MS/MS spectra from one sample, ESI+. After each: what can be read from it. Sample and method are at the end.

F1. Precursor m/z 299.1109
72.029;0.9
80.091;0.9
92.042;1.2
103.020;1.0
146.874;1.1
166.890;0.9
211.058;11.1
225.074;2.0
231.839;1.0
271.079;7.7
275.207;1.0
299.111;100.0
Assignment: Likely Triethyl citrate, CCOC(=O)CC(O)(CC(=O)OCC)C(=O)OCC (C12H20O7, [M+Na]+). Likely class: Carboxylic acids and derivatives. This scan alone may not settle the call. Elutes at 352 s.
Assigned peaks: 211.058: C8H12NaO5+ loss of C4H8O2 | 225.074: C9H14NaO5+ loss of C3H6O2 | 271.079: C10H16NaO7+ loss of C2H4 | 299.111: C12H20NaO7+ (precursor)
Structure candidates for C12H20O7 [M+Na]+, most likely first: Triethyl citrate, CCOC(=O)CC(O)(CC(=O)OCC)C(=O)OCC: 0.89 | something else: 0.11

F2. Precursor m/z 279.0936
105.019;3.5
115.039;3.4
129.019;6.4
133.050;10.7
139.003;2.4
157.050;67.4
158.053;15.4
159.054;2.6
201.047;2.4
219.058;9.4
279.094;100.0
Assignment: Ion formula probably C18H16OP+. Elutes at 453 s.

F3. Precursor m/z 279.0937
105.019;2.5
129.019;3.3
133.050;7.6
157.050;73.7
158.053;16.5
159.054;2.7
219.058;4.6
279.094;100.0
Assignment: Ion formula probably C18H16OP+. Elutes at 357 s.

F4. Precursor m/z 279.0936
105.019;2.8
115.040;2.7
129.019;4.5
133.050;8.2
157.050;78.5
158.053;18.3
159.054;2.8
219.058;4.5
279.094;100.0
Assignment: Ion formula probably C18H16OP+. Elutes at 379 s.

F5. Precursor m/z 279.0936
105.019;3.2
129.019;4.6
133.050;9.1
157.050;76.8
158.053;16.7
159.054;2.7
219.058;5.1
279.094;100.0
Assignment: Ion formula probably C18H16OP+. Elutes at 443 s.

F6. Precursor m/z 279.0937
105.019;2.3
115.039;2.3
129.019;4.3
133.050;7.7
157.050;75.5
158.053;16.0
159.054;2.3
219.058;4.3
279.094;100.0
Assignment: Ion formula probably C18H16OP+. Elutes at 400 s.

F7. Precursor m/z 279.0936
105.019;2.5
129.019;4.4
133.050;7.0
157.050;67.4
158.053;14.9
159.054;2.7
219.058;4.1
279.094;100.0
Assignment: Ion formula probably C18H16OP+. Elutes at 465 s.

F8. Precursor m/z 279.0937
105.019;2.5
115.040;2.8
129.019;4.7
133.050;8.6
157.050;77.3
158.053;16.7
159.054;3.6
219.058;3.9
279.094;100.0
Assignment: Ion formula probably C18H16OP+. Elutes at 346 s.

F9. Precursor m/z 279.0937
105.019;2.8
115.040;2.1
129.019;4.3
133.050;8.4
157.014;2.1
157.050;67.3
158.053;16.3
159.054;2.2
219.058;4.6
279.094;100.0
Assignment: Ion formula probably C18H16OP+. Elutes at 325 s.

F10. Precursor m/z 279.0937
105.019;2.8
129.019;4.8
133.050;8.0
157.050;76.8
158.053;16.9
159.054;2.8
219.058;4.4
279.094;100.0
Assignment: Ion formula probably C18H16OP+. Elutes at 411 s.

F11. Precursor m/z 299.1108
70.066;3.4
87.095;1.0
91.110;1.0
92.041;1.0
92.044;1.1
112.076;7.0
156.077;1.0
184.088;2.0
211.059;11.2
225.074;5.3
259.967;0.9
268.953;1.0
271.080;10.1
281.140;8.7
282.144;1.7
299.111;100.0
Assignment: Precursor loses C2H4 to 271.080. Fragments with one fitting formula: 156.077 C6H10N3O2+, 112.076 C6H10NO+. Elutes at 429 s.

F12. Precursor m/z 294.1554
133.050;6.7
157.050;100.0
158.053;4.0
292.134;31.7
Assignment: Likely Triethyl citrate, CCOC(=O)CC(O)(CC(=O)OCC)C(=O)OCC (C12H20O7, [M+NH4]+). Elutes at 498 s.
Structure candidates for C12H20O7 [M+NH4]+, most likely first: Triethyl citrate, CCOC(=O)CC(O)(CC(=O)OCC)C(=O)OCC: 0.72 | something else: 0.28

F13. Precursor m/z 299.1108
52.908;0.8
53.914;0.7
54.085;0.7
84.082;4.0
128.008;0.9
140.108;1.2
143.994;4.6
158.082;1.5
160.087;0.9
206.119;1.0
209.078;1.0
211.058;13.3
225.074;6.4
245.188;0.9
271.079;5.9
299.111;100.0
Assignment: Precursor loses C2H4 to 271.079. Fragments with one fitting formula: 158.082 C7H12NO3+, 140.108 C8H14NO+, 84.082 C5H10N+. Often a marker: 84.082 (lysine or pipecolate immonium); isomers are possible. Elutes at 451 s.

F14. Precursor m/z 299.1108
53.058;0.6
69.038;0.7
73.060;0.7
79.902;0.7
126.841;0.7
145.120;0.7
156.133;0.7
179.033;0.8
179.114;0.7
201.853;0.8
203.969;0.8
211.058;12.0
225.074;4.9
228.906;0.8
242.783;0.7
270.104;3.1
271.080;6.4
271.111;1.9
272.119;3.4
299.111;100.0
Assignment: Likely Triethyl citrate, CCOC(=O)CC(O)(CC(=O)OCC)C(=O)OCC (C12H20O7, [M+Na]+). Likely class: Carboxylic acids and derivatives. Elutes at 494 s.
Assigned peaks: 179.033: C7H8NaO4+ loss of C5H12O3 | 211.058: C8H12NaO5+ loss of C4H8O2 | 225.074: C9H14NaO5+ loss of C3H6O2 | 271.080: C10H16NaO7+ loss of C2H4 | 299.111: C12H20NaO7+ (precursor)
Structure candidates for C12H20O7 [M+Na]+, most likely first: Triethyl citrate, CCOC(=O)CC(O)(CC(=O)OCC)C(=O)OCC: 0.90 | something else: 0.10

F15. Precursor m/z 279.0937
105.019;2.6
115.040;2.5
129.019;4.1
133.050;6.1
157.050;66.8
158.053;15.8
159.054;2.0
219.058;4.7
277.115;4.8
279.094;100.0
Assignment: Ion formula probably C18H16OP+. Elutes at 487 s.

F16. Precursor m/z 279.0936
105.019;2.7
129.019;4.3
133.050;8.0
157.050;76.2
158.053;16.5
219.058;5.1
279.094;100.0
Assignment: Ion formula probably C18H16OP+. Elutes at 422 s.

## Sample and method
Species: Homo sapiens
MS platform: Q Exactive
Sample: treatment: Butyrate; material: cultured cells; time: 24 h
Project: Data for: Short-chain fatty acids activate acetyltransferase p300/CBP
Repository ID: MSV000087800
